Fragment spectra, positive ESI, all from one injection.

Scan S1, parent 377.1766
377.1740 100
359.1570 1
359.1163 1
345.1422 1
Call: Composition C15H30NaO9+; not identified further. This ion alone may not settle the call. Eluted at 3.7 min.

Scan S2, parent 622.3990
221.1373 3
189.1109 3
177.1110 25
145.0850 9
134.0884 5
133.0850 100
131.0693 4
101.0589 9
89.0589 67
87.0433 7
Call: Likely formula C27H56O14 ([M+NH4]+, ion C27H60NO14+). Class: Organooxygen compounds. (p = 0.86). Eluted at 3.8 min.
Structure candidates for C27H56O14 [M+NH4]+, most likely first: COCCOCCOCCOCCOCCOCCOCCOCCOCCOCCOCCOCCOCCO, p=24%; OCCOCCOCCOCCOCCOCCOCCCOCCOCCOCCOCCOCCOCCO (in silico), p=4%; CC(COCCOCCOCCOCCOCCOCCO)OCCOCCOCCOCCOCCOCCO (in silico), p=3%; CC(O)COCCOCCOCCOCCOCCOCCOCCOCCOCCOCCOCCOCCO (in silico), p=3%; something else, p=66%
Peaks: 87.0433 C4H7O2+; 89.0589 C4H9O2+; 101.0589 C5H9O2+; 133.0850 C6H13O3+; 145.0850 C7H13O3+; 177.1110 C8H17O4+

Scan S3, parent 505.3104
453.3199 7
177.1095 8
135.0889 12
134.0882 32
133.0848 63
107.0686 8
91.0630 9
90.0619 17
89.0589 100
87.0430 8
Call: Likely undecaethylene glycol, OCCOCCOCCOCCOCCOCCOCCOCCOCCOCCOCCO (C22H46O12, [M+H]+). What was isolated is the M+2 isotope of that ion. (p = 0.72). Eluted at 3.8 min.

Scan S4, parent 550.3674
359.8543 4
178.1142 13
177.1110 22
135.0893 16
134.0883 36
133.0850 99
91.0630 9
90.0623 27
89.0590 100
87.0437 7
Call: By mass alone: 133.0850 C6H13O3+, 89.0590 C4H9O2+, 87.0437 C4H7O2+. Eluted at 3.9 min.

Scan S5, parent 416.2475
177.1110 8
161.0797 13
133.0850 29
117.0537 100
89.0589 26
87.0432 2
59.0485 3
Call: Tentatively COC(=O)COCCOCCOCCOCCOCCOCCOCCO or a related isomer (C17H34O10, [M+NH4]+). Class: Carboxylic acids and derivatives. (p = 0.52). Eluted at 3.9 min.
Structure candidates for C17H34O10 [M+NH4]+, most likely first: COC(=O)COCCOCCOCCOCCOCCOCCOCCO, p=38%; something else, p=62%
Peaks: 89.0589 C4H9O2+; 117.0537 C5H9O3+; 133.0850 C6H13O3+; 161.0797 C7H13O4+; 177.1110 C8H17O4+

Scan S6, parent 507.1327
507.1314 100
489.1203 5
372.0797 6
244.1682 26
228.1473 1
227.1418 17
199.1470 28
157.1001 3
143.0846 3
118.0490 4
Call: Losses from the precursor: H2O to 489.1203. By mass alone: 157.1001 C12H13+, 143.0846 C11H11+, 118.0490 C4H8NO3+. Eluted at 4.0 min.

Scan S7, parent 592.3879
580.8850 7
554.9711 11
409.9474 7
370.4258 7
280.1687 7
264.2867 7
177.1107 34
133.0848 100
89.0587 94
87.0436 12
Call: Likely formula C26H54O13 ([M+NH4]+, ion C26H58NO13+). This scan alone may not settle the call. (p = 0.70). Eluted at 4.0 min.
Structure candidates for C26H54O13 [M+NH4]+, most likely first: OCCOCCOCCOCCOCCOCCCCOCCOCCOCCOCCOCCOCCO, p=24%; something else, p=76%
Peaks: 87.0436 C4H7O2+; 89.0587 C4H9O2+; 133.0848 C6H13O3+; 177.1107 C8H17O4+

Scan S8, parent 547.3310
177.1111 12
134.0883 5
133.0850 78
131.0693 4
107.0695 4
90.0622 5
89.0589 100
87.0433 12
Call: Likely dodecaethylene glycol, OCCOCCOCCOCCOCCOCCOCCOCCOCCOCCOCCOCCO (C24H50O13, [M+H]+). Class: Organooxygen compounds. (p = 0.84). Eluted at 4.0 min.
Structure candidates for C24H50O13 [M+H]+, most likely first: dodecaethylene glycol, OCCOCCOCCOCCOCCOCCOCCOCCOCCOCCOCCOCCO, p=84%; something else, p=16%
Peaks: 87.0433 C4H7O2+; 89.0589 C4H9O2+ from *CCOCCO; 131.0693 C6H11O3+; 133.0850 C6H13O3+ from *CCOCCOCCO; 177.1111 C8H17O4+ from *CCOCCOCCOCCO

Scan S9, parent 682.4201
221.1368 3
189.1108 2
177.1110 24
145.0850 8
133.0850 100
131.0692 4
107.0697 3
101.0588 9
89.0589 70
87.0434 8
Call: Likely formula C29H60O16 ([M+NH4]+, ion C29H64NO16+). (p = 0.79). Eluted at 4.1 min.
Structure candidates for C29H60O16 [M+NH4]+, most likely first: OCCOCCOCCOCCOCCOCCOCCOCC(O)COCCOCCOCCOCCOCCOCCO (in silico), p=9%; COC(O)COCCOCCOCCOCCOCCOCCOCCOCCOCCOCCOCCOCCOCCO, p=5%; OCCOCCOCCOCCOCCOCCOCC(O)CC(O)COCCOCCOCCOCCOCCOCCO (in silico), p=3%; something else, p=83%
Peaks: 87.0434 C4H7O2+; 89.0589 C4H9O2+; 101.0588 C5H9O2+; 133.0850 C6H13O3+; 145.0850 C7H13O3+; 177.1110 C8H17O4+

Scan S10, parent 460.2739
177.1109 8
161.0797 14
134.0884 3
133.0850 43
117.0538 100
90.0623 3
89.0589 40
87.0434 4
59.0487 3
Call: Likely COC(=O)COCCOCCOCCOCCOCCOCCOCCOCCO (C19H38O11, [M+NH4]+). (p = 0.74). Eluted at 4.1 min.
Structure candidates for C19H38O11 [M+NH4]+, most likely first: COC(=O)COCCOCCOCCOCCOCCOCCOCCOCCO, p=74%; O=C(O)CCOCCOCCOCCOCCOCCOCCOCCOCCO, p=5%; something else, p=21%
Peaks: 89.0589 C4H9O2+ from *CCOCCO; 117.0538 C5H9O3+; 133.0850 C6H13O3+ from *CCOCCOCCO; 161.0797 C7H13O4+; 177.1109 C8H17O4+ from *CCOCCOCCOCCO

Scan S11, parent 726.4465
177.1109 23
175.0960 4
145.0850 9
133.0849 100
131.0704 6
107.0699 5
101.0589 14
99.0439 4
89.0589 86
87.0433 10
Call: Likely formula C31H64O17 ([M+NH4]+, ion C31H68NO17+). Class: Glycerolipids. (p = 0.81). Eluted at 4.2 min.
Structure candidates for C31H64O17 [M+NH4]+, most likely first: OCCOCCOCCOCCOCCOCCOCCOCC(O)COCCOCCOCCOCCOCCOCCOCCO (in silico), p=7%; OCCOCCOCCOCCOCCOCCOCCOCCOCC(O)COCCOCCOCCOCCOCCOCCO (in silico), p=3%; something else, p=90%
Peaks: 87.0433 C4H7O2+; 89.0589 C4H9O2+; 101.0589 C5H9O2+; 107.0699 C4H11O3+; 131.0704 C6H11O3+; 133.0849 C6H13O3+; 145.0850 C7H13O3+; 175.0960 C8H15O4+; 177.1109 C8H17O4+

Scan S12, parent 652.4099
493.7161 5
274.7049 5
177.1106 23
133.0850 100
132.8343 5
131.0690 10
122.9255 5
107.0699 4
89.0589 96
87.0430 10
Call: Likely HO-PEG14-OH, OCCOCCOCCOCCOCCOCCOCCOCCOCCOCCOCCOCCOCCOCCO (C28H58O15, [M+NH4]+). Class: Organooxygen compounds. (p = 0.84). Eluted at 4.3 min.
Structure candidates for C28H58O15 [M+NH4]+, most likely first: HO-PEG14-OH, OCCOCCOCCOCCOCCOCCOCCOCCOCCOCCOCCOCCOCCOCCO, p=84%; something else, p=16%
Peaks: 87.0430 C4H7O2+; 89.0589 C4H9O2+ from *CCOCCO; 107.0699 C4H11O3+ from *OCCOCCO; 131.0690 C6H11O3+; 133.0850 C6H13O3+ from *CCOCCOCCO; 177.1106 C8H17O4+ from *CCOCCOCCOCCO

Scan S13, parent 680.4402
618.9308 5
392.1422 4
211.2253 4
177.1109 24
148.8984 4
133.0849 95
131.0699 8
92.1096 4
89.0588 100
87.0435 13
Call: Likely formula C30H62O15 ([M+NH4]+, ion C30H66NO15+). (p = 0.86). Eluted at 4.3 min.
Structure candidates for C30H62O15 [M+NH4]+, most likely first: CCOCCOCCOCCOCCOCCOCCOCCOCCOCCOCCOCCOCCOCCOCCO, p=43%; OCCOCCOCCOCCOCCOCCOCCCCOCCOCCOCCOCCOCCOCCOCCO, p=17%; something else, p=40%
Peaks: 87.0435 C4H7O2+; 89.0588 C4H9O2+; 131.0699 C6H11O3+; 133.0849 C6H13O3+; 177.1109 C8H17O4+

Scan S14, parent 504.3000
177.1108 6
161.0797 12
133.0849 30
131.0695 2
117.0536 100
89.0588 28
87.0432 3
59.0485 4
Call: Likely COC(=O)COCCOCCOCCOCCOCCOCCOCCOCCOCCO (C21H42O12, [M+NH4]+). (p = 0.79). Eluted at 4.3 min.
Structure candidates for C21H42O12 [M+NH4]+, most likely first: COC(=O)COCCOCCOCCOCCOCCOCCOCCOCCOCCO, p=79%; something else, p=21%
Peaks: 89.0588 C4H9O2+ from *CCOCCO; 117.0536 C5H9O3+; 133.0849 C6H13O3+ from *CCOCCOCCO; 161.0797 C7H13O4+; 177.1108 C8H17O4+ from *CCOCCOCCOCCO

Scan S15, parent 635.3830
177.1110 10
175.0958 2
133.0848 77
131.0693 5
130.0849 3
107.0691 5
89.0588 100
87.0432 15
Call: Likely HO-PEG14-OH, OCCOCCOCCOCCOCCOCCOCCOCCOCCOCCOCCOCCOCCOCCO (C28H58O15, [M+H]+). (p = 0.72). Eluted at 4.3 min.
Structure candidates for C28H58O15 [M+H]+, most likely first: HO-PEG14-OH, OCCOCCOCCOCCOCCOCCOCCOCCOCCOCCOCCOCCOCCOCCO, p=72%; something else, p=28%
Peaks: 87.0432 C4H7O2+; 89.0588 C4H9O2+ from *CCOCCO; 107.0691 C4H11O3+ from *OCCOCCO; 131.0693 C6H11O3+; 133.0848 C6H13O3+ from *CCOCCOCCO; 177.1110 C8H17O4+ from *CCOCCOCCOCCO

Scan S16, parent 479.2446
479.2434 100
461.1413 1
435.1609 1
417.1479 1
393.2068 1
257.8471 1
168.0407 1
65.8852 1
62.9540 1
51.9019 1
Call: Composition C20H40NaO11+; not identified further. This ion alone may not settle the call. Eluted at 4.3 min.

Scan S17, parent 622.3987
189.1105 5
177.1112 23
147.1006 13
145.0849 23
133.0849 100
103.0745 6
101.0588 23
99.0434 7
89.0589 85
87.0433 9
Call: Likely formula C27H56O14 ([M+NH4]+, ion C27H60NO14+). Class: Organooxygen compounds. (p = 0.85). Eluted at 4.4 min.
Structure candidates for C27H56O14 [M+NH4]+, most likely first: COCCOCCOCCOCCOCCOCCOCCOCCOCCOCCOCCOCCOCCO, p=24%; OCCOCCOCCOCCOCCOCCOCCCOCCOCCOCCOCCOCCOCCO (in silico), p=4%; CC(COCCOCCOCCOCCOCCOCCO)OCCOCCOCCOCCOCCOCCO (in silico), p=3%; CC(O)COCCOCCOCCOCCOCCOCCOCCOCCOCCOCCOCCOCCO (in silico), p=3%; something else, p=66%
Peaks: 87.0433 C4H7O2+; 89.0589 C4H9O2+; 99.0434 C5H7O2+; 101.0588 C5H9O2+; 103.0745 C5H11O2+; 133.0849 C6H13O3+; 145.0849 C7H13O3+; 147.1006 C7H15O3+; 177.1112 C8H17O4+; 189.1105 C9H17O4+

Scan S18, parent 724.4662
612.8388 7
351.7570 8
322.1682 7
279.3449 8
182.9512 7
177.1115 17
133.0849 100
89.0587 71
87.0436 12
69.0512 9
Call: By mass alone: 133.0849 C6H13O3+, 89.0587 C4H9O2+, 87.0436 C4H7O2+. Ranked ion formulas (unconfirmed): C36H72NO9P2+ (50% of fragment height). Eluted at 4.4 min.

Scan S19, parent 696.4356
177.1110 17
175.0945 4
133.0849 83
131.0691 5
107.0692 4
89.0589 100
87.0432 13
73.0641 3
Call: Likely HO-PEG15-OH, OCCOCCOCCOCCOCCOCCOCCOCCOCCOCCOCCOCCOCCOCCOCCO (C30H62O16, [M+NH4]+). (p = 0.89). Eluted at 4.4 min.
Structure candidates for C30H62O16 [M+NH4]+, most likely first: HO-PEG15-OH, OCCOCCOCCOCCOCCOCCOCCOCCOCCOCCOCCOCCOCCOCCOCCO, p=89%; something else, p=11%
Peaks: 87.0432 C4H7O2+; 89.0589 C4H9O2+ from *CCOCCO; 131.0691 C6H11O3+; 133.0849 C6H13O3+ from *CCOCCOCCO; 175.0945 C8H15O4+; 177.1110 C8H17O4+ from *CCOCCOCCOCCO

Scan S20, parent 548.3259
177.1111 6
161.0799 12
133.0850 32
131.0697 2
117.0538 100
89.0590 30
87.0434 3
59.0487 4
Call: Likely COC(=O)COCCOCCOCCOCCOCCOCCOCCOCCOCCOCCO (C23H46O13, [M+NH4]+). (p = 0.73). Eluted at 4.5 min.
Structure candidates for C23H46O13 [M+NH4]+, most likely first: COC(=O)COCCOCCOCCOCCOCCOCCOCCOCCOCCOCCO, p=73%; O=C(O)CCOCCOCCOCCOCCOCCOCCOCCOCCOCCOCCO, p=4%; something else, p=23%
Peaks: 89.0590 C4H9O2+ from *CCOCCO; 117.0538 C5H9O3+; 133.0850 C6H13O3+ from *CCOCCOCCO; 161.0799 C7H13O4+; 177.1111 C8H17O4+ from *CCOCCOCCOCCO

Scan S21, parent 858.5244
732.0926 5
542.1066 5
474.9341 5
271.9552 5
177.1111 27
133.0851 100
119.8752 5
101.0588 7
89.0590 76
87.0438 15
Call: Tentative composition C37H80NO20+. (p = 0.69). Eluted at 4.5 min.
Peaks: 87.0438 C4H7O2+; 89.0590 C4H9O2+; 101.0588 C5H9O2+; 133.0851 C6H13O3+; 177.1111 C8H17O4+

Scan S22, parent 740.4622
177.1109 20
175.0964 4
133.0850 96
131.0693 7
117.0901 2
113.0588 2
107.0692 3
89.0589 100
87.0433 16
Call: Likely HO-PEG16-OH, OCCOCCOCCOCCOCCOCCOCCOCCOCCOCCOCCOCCOCCOCCOCCOCCO (C32H66O17, [M+NH4]+). (p = 0.83). Eluted at 4.5 min.
Structure candidates for C32H66O17 [M+NH4]+, most likely first: HO-PEG16-OH, OCCOCCOCCOCCOCCOCCOCCOCCOCCOCCOCCOCCOCCOCCOCCOCCO, p=83%; something else, p=17%
Peaks: 87.0433 C4H7O2+; 89.0589 C4H9O2+ from *CCOCCO; 131.0693 C6H11O3+; 133.0850 C6H13O3+ from *CCOCCOCCO; 177.1109 C8H17O4+ from *CCOCCOCCOCCO

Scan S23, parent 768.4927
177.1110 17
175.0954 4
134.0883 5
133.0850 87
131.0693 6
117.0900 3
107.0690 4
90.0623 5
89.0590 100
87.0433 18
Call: Likely formula C34H70O17 ([M+NH4]+, ion C34H74NO17+). (p = 0.90). Eluted at 4.5 min.
Structure candidates for C34H70O17 [M+NH4]+, most likely first: CCC(CO)(COCCOCCOCCOCCOCCOCCOCCO)COCCOCCOCCOCCOCCOCCOCCO (in silico), p=7%; CCC(COCCOCCOCCOCCO)(COCCOCCOCCOCCOCCO)COCCOCCOCCOCCOCCO (in silico), p=4%; something else, p=89%
Peaks: 87.0433 C4H7O2+; 89.0590 C4H9O2+; 131.0693 C6H11O3+; 133.0850 C6H13O3+; 175.0954 C8H15O4+; 177.1110 C8H17O4+

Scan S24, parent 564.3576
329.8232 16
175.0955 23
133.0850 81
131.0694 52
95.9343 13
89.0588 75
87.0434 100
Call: Likely dodecaethylene glycol, OCCOCCOCCOCCOCCOCCOCCOCCOCCOCCOCCOCCO (C24H50O13, [M+NH4]+). (p = 0.83). Eluted at 4.6 min.
Structure candidates for C24H50O13 [M+NH4]+, most likely first: dodecaethylene glycol, OCCOCCOCCOCCOCCOCCOCCOCCOCCOCCOCCOCCO, p=83%; something else, p=17%
Peaks: 87.0434 C4H7O2+; 89.0588 C4H9O2+ from *CCOCCO; 131.0694 C6H11O3+; 133.0850 C6H13O3+ from *CCOCCOCCO; 175.0955 C8H15O4+

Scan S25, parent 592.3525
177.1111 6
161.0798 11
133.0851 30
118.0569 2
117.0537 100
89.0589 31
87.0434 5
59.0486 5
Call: Likely COC(=O)COCCOCCOCCOCCOCCOCCOCCOCCOCCOCCOCCO (C25H50O14, [M+NH4]+). (p = 0.74). Eluted at 4.6 min.
Structure candidates for C25H50O14 [M+NH4]+, most likely first: COC(=O)COCCOCCOCCOCCOCCOCCOCCOCCOCCOCCOCCO, p=74%; something else, p=26%
Peaks: 59.0486 C3H7O+; 87.0434 C4H7O2+; 89.0589 C4H9O2+ from *CCOCCO; 117.0537 C5H9O3+; 133.0851 C6H13O3+ from *CCOCCOCCO; 161.0798 C7H13O4+; 177.1111 C8H17O4+ from *CCOCCOCCOCCO

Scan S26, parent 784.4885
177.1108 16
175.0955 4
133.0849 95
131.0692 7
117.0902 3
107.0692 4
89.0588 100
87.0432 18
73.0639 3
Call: Likely HO-PEG17-OH, OCCOCCOCCOCCOCCOCCOCCOCCOCCOCCOCCOCCOCCOCCOCCOCCOCCO (C34H70O18, [M+NH4]+). (p = 0.87). Eluted at 4.6 min.
Structure candidates for C34H70O18 [M+NH4]+, most likely first: HO-PEG17-OH, OCCOCCOCCOCCOCCOCCOCCOCCOCCOCCOCCOCCOCCOCCOCCOCCOCCO, p=87%; something else, p=13%
Peaks: 87.0432 C4H7O2+; 89.0588 C4H9O2+ from *CCOCCO; 107.0692 C4H11O3+ from *OCCOCCO; 131.0692 C6H11O3+; 133.0849 C6H13O3+ from *CCOCCOCCO; 177.1108 C8H17O4+ from *CCOCCOCCOCCO

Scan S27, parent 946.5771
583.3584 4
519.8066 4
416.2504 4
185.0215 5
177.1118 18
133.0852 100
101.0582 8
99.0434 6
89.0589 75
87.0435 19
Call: Likely formula C41H84O22 ([M+NH4]+, ion C41H88NO22+). (p = 0.71). Eluted at 4.7 min.
Peaks: 87.0435 C4H7O2+; 89.0589 C4H9O2+; 99.0434 C5H7O2+; 101.0582 C5H9O2+; 133.0852 C6H13O3+; 177.1118 C8H17O4+

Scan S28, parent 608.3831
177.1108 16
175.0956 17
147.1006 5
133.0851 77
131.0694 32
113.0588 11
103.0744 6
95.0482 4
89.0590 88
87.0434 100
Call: Likely HO-PEG13-OH, OCCOCCOCCOCCOCCOCCOCCOCCOCCOCCOCCOCCOCCO (C26H54O14, [M+NH4]+). Class: Organooxygen compounds. (p = 0.78). Eluted at 4.7 min.
Structure candidates for C26H54O14 [M+NH4]+, most likely first: HO-PEG13-OH, OCCOCCOCCOCCOCCOCCOCCOCCOCCOCCOCCOCCOCCO, p=78%; something else, p=22%
Peaks: 87.0434 C4H7O2+; 89.0590 C4H9O2+ from *CCOCCO; 103.0744 C5H11O2+; 113.0588 C6H9O2+; 131.0694 C6H11O3+; 133.0851 C6H13O3+ from *CCOCCOCCO; 147.1006 C7H15O3+; 175.0956 C8H15O4+; 177.1108 C8H17O4+ from *CCOCCOCCOCCO

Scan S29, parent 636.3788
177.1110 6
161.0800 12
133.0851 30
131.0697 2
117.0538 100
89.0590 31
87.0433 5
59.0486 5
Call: Likely COC(=O)COCCOCCOCCOCCOCCOCCOCCOCCOCCOCCOCCOCCO (C27H54O15, [M+NH4]+). (p = 0.74). Eluted at 4.7 min.
Structure candidates for C27H54O15 [M+NH4]+, most likely first: COC(=O)COCCOCCOCCOCCOCCOCCOCCOCCOCCOCCOCCOCCO, p=74%; O=C(O)CCOCCOCCOCCOCCOCCOCCOCCOCCOCCOCCOCCOCCO, p=6%; something else, p=20%
Peaks: 59.0486 C3H7O+; 87.0433 C4H7O2+; 89.0590 C4H9O2+ from *CCOCCO; 117.0538 C5H9O3+; 133.0851 C6H13O3+ from *CCOCCOCCO; 161.0800 C7H13O4+; 177.1110 C8H17O4+ from *CCOCCOCCOCCO

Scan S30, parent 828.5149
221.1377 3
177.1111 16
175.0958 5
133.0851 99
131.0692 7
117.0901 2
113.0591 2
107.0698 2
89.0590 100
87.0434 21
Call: [M+NH4]+ of C36H74O19; best candidate, uncertain: OCCOCCOCCOCCOCCOCCOCCOCCOCCOCCOCCOCCOCCOCCOCCOCCOCCOCCO. (p = 0.70). Eluted at 4.8 min.
Structure candidates for C36H74O19 [M+NH4]+, most likely first: OCCOCCOCCOCCOCCOCCOCCOCCOCCOCCOCCOCCOCCOCCOCCOCCOCCOCCO, p=70%; something else, p=30%
Peaks: 87.0434 C4H7O2+; 89.0590 C4H9O2+; 131.0692 C6H11O3+; 133.0851 C6H13O3+; 175.0958 C8H15O4+; 177.1111 C8H17O4+

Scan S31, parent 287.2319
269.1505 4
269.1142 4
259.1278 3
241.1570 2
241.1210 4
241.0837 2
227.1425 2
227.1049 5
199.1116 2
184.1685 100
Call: Tentative composition C15H31N2O3+. This scan alone may not settle the call. (p = 0.80). Eluted at 4.8 min.
Peaks: 184.1685 C11H22NO+

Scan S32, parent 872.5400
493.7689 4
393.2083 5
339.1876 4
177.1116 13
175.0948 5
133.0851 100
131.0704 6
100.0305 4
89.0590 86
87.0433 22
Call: Likely OCCOCCOCCOCCOCCOCCOCCOCCOCCOCCOCCOCCOCCOCCOCCOCCOCCOCCOCCO (C38H78O20, [M+NH4]+). Class: Organooxygen compounds. (p = 0.71). Eluted at 4.8 min.
Structure candidates for C38H78O20 [M+NH4]+, most likely first: OCCOCCOCCOCCOCCOCCOCCOCCOCCOCCOCCOCCOCCOCCOCCOCCOCCOCCOCCO, p=71%; something else, p=29%
Peaks: 87.0433 C4H7O2+; 89.0590 C4H9O2+ from *CCOCCO; 133.0851 C6H13O3+ from *CCOCCOCCO; 175.0948 C8H15O4+; 177.1116 C8H17O4+ from *CCOCCOCCOCCO; 393.2083 C18H33O9+

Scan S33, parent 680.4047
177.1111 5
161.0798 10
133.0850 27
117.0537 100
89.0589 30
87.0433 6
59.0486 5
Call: [M+NH4]+ of C29H58O16; best candidate, uncertain: COC(=O)COCCOCCOCCOCCOCCOCCOCCOCCOCCOCCOCCOCCOCCO. Class: Carboxylic acids and derivatives. (p = 0.69). Eluted at 4.9 min.
Structure candidates for C29H58O16 [M+NH4]+, most likely first: COC(=O)COCCOCCOCCOCCOCCOCCOCCOCCOCCOCCOCCOCCOCCO, p=69%; O=C(O)CCOCCOCCOCCOCCOCCOCCOCCOCCOCCOCCOCCOCCOCCO, p=3%; something else, p=28%
Peaks: 59.0486 C3H7O+; 87.0433 C4H7O2+; 89.0589 C4H9O2+; 117.0537 C5H9O3+; 133.0850 C6H13O3+; 161.0798 C7H13O4+; 177.1111 C8H17O4+

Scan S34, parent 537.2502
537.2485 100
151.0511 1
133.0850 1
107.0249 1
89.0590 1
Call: Tentative composition C22H42NaO13+. This ion alone may not settle the call. (p = 0.77). Eluted at 5.1 min.
Peaks: 89.0590 C4H9O2+; 133.0850 C6H13O3+; 537.2485 C22H42NaO13+ precursor

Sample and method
Source given for the study: environmental samples
Mass spectrometer: LTQ Orbitrap Elite
Sample: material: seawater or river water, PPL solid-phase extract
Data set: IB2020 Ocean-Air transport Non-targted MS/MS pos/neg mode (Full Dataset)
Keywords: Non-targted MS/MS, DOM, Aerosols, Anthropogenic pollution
